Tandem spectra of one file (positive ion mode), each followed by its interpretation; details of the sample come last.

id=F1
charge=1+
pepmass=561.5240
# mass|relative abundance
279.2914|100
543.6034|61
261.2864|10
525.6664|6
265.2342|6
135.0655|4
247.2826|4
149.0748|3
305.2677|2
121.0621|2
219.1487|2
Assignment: Ion formula probably C37H69O3+. A better scan would help confirm this. Much of the strong signal is not assigned to this ion. Eluted at 57.9 min.

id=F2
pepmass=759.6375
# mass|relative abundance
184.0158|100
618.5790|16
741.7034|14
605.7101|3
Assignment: A weak lead: SM 38:1;O2, C43H87N2O6P, [M+H]+. A better scan would help confirm this. Eluted at 58.2 min.
Peaks:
184.0158 C7H7NO3P+

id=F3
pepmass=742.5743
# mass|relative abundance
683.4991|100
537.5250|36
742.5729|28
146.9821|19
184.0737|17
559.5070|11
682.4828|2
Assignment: Ion formula probably C40H82NNaO7P+. Eluted at 57.7 min.
Peaks:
146.9821 C2H5NaO4P+
537.5250 C35H69O3+
559.5070 C35H68NaO3+
683.4991 C37H73NaO7P+ loss of C3H9N
742.5729 C40H82NNaO7P+ precursor

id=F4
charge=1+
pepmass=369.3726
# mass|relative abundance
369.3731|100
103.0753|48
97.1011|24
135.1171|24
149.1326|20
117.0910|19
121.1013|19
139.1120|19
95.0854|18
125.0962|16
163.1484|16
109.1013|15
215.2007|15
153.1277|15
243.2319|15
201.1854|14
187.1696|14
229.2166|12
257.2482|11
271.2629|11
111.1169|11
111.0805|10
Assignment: Ion formula probably C24H49O2+. Eluted at 58.0 min.
Peaks:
95.0854 C7H11+
97.1011 C7H13+
103.0753 C5H11O2+
109.1013 C8H13+
111.0805 C7H11O+
111.1169 C8H15+
117.0910 C6H13O2+
121.1013 C9H13+
125.0962 C8H13O+
135.1171 C10H15+
139.1120 C9H15O+
149.1326 C11H17+
153.1277 C10H17O+
163.1484 C12H19+
187.1696 C11H23O2+
201.1854 C12H25O2+
215.2007 C13H27O2+
229.2166 C14H29O2+
243.2319 C15H31O2+
257.2482 C16H33O2+
271.2629 C17H35O2+ loss of C7H14
369.3731 C24H49O2+ precursor

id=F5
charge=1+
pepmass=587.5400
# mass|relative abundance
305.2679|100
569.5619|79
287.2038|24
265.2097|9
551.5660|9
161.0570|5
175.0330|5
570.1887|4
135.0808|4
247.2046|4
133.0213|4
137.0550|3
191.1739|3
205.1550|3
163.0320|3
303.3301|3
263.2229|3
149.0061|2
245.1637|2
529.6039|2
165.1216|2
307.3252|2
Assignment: Ion formula probably C39H71O3+. A better scan would help confirm this. Much of the strong signal is not assigned to this ion. Eluted at 58.2 min.

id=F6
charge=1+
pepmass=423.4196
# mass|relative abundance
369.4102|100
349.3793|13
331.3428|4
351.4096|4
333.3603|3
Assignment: Candidate ion formulas, none certain: C28H55O2+, score 0.33. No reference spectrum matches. Eluted at 58.1 min.

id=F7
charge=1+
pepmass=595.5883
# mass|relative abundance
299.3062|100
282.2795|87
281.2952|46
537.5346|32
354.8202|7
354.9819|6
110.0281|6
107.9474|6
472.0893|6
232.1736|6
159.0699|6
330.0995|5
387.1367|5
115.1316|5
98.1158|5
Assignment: Candidate ion formulas, none certain: C36H75N4O2+, score 0.33. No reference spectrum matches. Eluted at 57.4 min.

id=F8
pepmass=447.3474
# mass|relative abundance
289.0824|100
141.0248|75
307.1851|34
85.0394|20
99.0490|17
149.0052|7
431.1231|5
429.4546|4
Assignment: Ion formula probably C28H47O4+. A better scan would help confirm this. Much of the strong signal is not assigned to this ion. Eluted at 58.4 min.

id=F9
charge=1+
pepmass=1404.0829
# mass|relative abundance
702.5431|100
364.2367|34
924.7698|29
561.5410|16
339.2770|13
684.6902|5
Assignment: Ion formula probably C78H153N2O14P2+. Another ion of the same compound would help confirm this. Much of the strong signal is not assigned to this ion. Eluted at 57.8 min.

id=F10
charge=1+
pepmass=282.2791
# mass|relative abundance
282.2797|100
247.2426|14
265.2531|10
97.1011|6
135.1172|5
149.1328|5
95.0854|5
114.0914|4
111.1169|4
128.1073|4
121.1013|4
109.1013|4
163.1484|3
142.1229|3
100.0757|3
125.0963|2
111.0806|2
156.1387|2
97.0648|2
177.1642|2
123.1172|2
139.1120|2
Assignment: A weak lead: FA 18:1 amide, C18H35NO, [M+H]+. Eluted at 57.6 min.
Peaks:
95.0854 C7H11+
97.0648 C6H9O+
97.1011 C7H13+
100.0757 C5H10NO+
109.1013 C8H13+
111.0806 C7H11O+
111.1169 C8H15+
114.0914 C6H12NO+
121.1013 C9H13+
123.1172 C9H15+
125.0963 C8H13O+
128.1073 C7H14NO+
135.1172 C10H15+
139.1120 C9H15O+
142.1229 C8H16NO+
149.1328 C11H17+
156.1387 C9H18NO+
247.2426 C18H31+ loss of H2O + NH3
265.2531 C18H33O+ loss of NH3
282.2797 C18H36NO+ precursor

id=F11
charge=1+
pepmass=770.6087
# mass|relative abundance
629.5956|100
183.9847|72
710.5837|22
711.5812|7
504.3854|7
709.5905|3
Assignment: Ion formula probably C44H85NO7P+. A better scan would help confirm this. Eluted at 57.8 min.

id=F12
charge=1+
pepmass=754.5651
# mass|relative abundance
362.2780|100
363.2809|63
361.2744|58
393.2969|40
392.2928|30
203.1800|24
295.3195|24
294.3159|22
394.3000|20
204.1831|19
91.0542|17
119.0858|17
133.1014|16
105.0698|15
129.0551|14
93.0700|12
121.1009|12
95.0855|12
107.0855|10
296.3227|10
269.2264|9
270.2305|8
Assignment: By mass alone: 133.1014 C10H13+, 129.0551 C6H9O3+, 121.1009 C9H13+, 119.0858 C9H11+, 107.0855 C8H11+, 105.0698 C8H9+, 95.0855 C7H11+, 93.0700 C7H9+, 91.0542 C7H7+. Possible markers: 91.0542 (benzyl or tropylium). No confident formula. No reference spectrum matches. Eluted at 58.3 min.

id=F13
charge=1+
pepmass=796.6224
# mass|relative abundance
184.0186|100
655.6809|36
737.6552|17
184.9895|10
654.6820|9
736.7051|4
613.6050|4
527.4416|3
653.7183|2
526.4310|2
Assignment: Ion formula probably C46H87NO7P+. Much of the strong signal is not assigned to this ion. Eluted at 58.0 min.

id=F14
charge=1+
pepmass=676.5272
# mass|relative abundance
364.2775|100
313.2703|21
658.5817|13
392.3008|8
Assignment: Likely the lipid PE O-32:1 (C37H74NO7P, [M+H]+). A better scan would help confirm this. Eluted at 57.6 min.

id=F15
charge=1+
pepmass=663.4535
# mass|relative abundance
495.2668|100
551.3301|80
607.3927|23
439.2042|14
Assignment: [M+H]+ of C42H63O4P; probably Tris(2,4-di-tert-butylphenyl)phosphate, CC(C)(C)c1ccc(OP(=O)(Oc2ccc(C(C)(C)C)cc2C(C)(C)C)Oc2ccc(C(C)(C)C)cc2C(C)(C)C)c(C(C)(C)C)c1 or a near isomer. Eluted at 58.6 min.
Peaks:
439.2042 C26H32O4P+
495.2668 C30H40O4P+
551.3301 C34H48O4P+
607.3927 C38H56O4P+ loss of C4H8
Candidates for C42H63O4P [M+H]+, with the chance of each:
Tris(2,4-di-tert-butylphenyl)phosphate, CC(C)(C)c1ccc(OP(=O)(Oc2ccc(C(C)(C)C)cc2C(C)(C)C)Oc2ccc(C(C)(C)C)cc2C(C)(C)C)c(C(C)(C)C)c1 40%
tris(3,5-ditert-butylphenyl) phosphate, CC(C)(C)c1cc(OP(=O)(Oc2cc(C(C)(C)C)cc(C(C)(C)C)c2)Oc2cc(C(C)(C)C)cc(C(C)(C)C)c2)cc(C(C)(C)C)c1 4%
not listed 56%

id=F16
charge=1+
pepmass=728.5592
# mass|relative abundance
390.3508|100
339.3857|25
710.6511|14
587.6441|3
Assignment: Likely formula C41H78NO7P ([M+H]+, ion C41H79NO7P+). A better scan would help confirm this. Eluted at 57.9 min.

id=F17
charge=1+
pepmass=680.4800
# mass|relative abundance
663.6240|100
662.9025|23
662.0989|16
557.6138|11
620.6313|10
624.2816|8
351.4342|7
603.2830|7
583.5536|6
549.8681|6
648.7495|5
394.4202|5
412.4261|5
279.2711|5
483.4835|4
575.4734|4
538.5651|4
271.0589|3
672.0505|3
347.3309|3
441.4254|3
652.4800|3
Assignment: Ion formula probably C42H67NO4P+. Another ion of the same compound would help confirm this. Much of the strong signal is not assigned to this ion. Eluted at 58.7 min.

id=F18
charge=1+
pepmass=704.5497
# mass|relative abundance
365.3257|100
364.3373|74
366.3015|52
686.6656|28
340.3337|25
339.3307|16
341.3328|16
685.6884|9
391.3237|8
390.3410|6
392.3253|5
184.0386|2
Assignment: Ion formula probably C39H77NO7P+. The selected precursor is its M+2 isotope peak. Eluted at 57.7 min.

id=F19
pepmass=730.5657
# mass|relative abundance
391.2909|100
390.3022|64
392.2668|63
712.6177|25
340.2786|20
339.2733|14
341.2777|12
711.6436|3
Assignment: Ion formula probably C41H79NO7P+. The selected precursor is its M+2 isotope peak. Eluted at 58.1 min.

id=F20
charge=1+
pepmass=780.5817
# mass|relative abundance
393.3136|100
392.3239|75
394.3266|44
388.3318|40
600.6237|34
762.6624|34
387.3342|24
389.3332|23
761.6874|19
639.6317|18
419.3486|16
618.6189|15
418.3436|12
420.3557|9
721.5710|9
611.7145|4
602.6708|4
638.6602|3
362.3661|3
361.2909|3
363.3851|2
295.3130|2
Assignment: Ion formula probably C45H81NO7P+. The selected precursor is its M+2 isotope peak. Eluted at 58.4 min.

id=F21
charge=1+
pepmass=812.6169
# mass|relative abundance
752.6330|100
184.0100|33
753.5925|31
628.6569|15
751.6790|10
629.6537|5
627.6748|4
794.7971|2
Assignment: Likely the lipid PC 38:3 (C46H86NO8P, [M+H]+). Eluted at 58.6 min.

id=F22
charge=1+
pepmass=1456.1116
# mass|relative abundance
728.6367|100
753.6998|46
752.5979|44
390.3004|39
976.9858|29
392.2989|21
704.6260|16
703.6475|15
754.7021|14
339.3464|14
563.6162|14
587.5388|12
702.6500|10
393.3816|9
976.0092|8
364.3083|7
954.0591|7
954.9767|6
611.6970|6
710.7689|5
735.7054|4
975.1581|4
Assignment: Ion formula probably C82H157N2O14P2+. Another ion of the same compound would help confirm this. Much of the strong signal is not assigned to this ion. Eluted at 58.2 min.

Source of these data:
Source: Homo sapiens
Mass spectrometer: LTQ Orbitrap Velos
Study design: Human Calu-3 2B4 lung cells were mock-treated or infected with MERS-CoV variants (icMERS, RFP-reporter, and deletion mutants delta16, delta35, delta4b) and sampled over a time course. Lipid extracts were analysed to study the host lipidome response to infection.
This injection: material: Calu-3 2B4 cells; treatment: mock infection; time: 7 hours; method: lipidomics, positive mode
Dataset: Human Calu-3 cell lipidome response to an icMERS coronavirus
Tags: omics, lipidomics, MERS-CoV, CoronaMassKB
